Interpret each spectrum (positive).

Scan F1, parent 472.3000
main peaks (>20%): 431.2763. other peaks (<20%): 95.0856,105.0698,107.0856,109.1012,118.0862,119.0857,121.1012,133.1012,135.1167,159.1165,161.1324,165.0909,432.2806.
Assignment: Fragments with one fitting formula: 159.1165 C12H15+, 135.1167 C10H15+, 133.1012 C10H13+, 121.1012 C9H13+, 119.0857 C9H11+, 118.0862 C5H12NO2+, 109.1012 C8H13+, 107.0856 C8H11+, 105.0698 C8H9+, 95.0856 C7H11+. Tentative formulas, best first: C23H42N3O7+ (score 0.11, explains 94%). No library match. RT = 4.7 min

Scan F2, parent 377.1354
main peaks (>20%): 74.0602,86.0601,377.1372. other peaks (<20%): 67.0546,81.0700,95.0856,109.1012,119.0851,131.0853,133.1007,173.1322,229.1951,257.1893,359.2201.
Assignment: Fragments with one fitting formula: 173.1322 C13H17+, 133.1007 C10H13+, 131.0853 C10H11+, 119.0851 C9H11+, 109.1012 C8H13+, 95.0856 C7H11+, 86.0601 C4H8NO+, 81.0700 C6H9+, 74.0602 C3H8NO+, 67.0546 C5H7+. Tentative formulas, best first: C19H25N2O2S2+ (score 0.10, explains 95%). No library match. RT = 4.7 min

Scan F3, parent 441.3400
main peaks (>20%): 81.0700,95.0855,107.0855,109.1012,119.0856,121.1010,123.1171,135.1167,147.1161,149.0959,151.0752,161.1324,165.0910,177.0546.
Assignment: Fragments with one fitting formula: 161.1324 C12H17+, 149.0959 C10H13O+, 147.1161 C11H15+, 135.1167 C10H15+, 123.1171 C9H15+, 121.1010 C9H13+, 119.0856 C9H11+, 109.1012 C8H13+, 107.0855 C8H11+, 95.0855 C7H11+, 81.0700 C6H9+. No confident formula. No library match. RT = 4.8 min

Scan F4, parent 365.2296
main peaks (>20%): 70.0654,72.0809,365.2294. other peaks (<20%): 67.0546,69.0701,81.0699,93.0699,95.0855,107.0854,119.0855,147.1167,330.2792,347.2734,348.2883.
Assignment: Fragments with one fitting formula: 147.1167 C11H15+, 119.0855 C9H11+, 107.0854 C8H11+, 95.0855 C7H11+, 93.0699 C7H9+, 81.0699 C6H9+, 72.0809 C4H10N+, 70.0654 C4H8N+, 69.0701 C5H9+, 67.0546 C5H7+. Often a marker: 70.0654 (proline immonium); isomers are possible. No confident formula. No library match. RT = 4.8 min

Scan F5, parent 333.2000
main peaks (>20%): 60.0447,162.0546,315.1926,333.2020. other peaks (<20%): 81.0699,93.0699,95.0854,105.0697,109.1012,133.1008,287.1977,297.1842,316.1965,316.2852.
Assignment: Fragments with one fitting formula: 133.1008 C10H13+, 109.1012 C8H13+, 105.0697 C8H9+, 95.0854 C7H11+, 93.0699 C7H9+, 81.0699 C6H9+, 60.0447 C2H6NO+. No confident formula. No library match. RT = 4.8 min

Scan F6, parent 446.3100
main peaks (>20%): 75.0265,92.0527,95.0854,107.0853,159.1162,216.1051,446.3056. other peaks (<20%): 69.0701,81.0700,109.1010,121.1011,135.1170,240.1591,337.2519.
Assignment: Fragments with one fitting formula: 159.1162 C12H15+, 135.1170 C10H15+, 121.1011 C9H13+, 109.1010 C8H13+, 107.0853 C8H11+, 95.0854 C7H11+, 81.0700 C6H9+, 69.0701 C5H9+. No confident formula. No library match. RT = 4.8 min

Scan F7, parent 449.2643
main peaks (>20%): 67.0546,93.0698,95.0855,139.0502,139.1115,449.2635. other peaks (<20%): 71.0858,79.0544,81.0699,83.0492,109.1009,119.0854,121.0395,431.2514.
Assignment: Tentative formulas, best first: C24H37N2O6+ (score 0.89, explains 91%). If right, neutral C24H36N2O6, [M+H]+. Assuming C24H37N2O6+: fragments: 139.1115 C9H15O+, 139.0502 C6H7N2O2+, 121.0395 C6H5N2O+, 119.0854 C9H11+, 109.1009 C8H13+, 95.0855 C7H11+, 93.0698 C7H9+, 83.0492 C5H7O+, 81.0699 C6H9+, 79.0544 C6H7+, 71.0858 C5H11+, 67.0546 C5H7+. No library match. RT = 4.8 min

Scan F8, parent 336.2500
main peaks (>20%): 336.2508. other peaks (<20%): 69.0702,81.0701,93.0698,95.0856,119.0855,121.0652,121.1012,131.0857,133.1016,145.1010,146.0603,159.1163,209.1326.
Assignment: Fragments with one fitting formula: 133.1016 C10H13+, 131.0857 C10H11+, 121.1012 C9H13+, 121.0652 C8H9O+, 119.0855 C9H11+, 95.0856 C7H11+, 93.0698 C7H9+, 81.0701 C6H9+, 69.0702 C5H9+. No confident formula. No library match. RT = 4.8 min

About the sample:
Sample origin: Homo sapiens
MS platform: Q Exactive
Preparation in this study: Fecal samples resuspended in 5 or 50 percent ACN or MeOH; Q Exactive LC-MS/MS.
Material: feces
Extract: 50% methanol
Dataset: Fecal characterization test dataset
Accession: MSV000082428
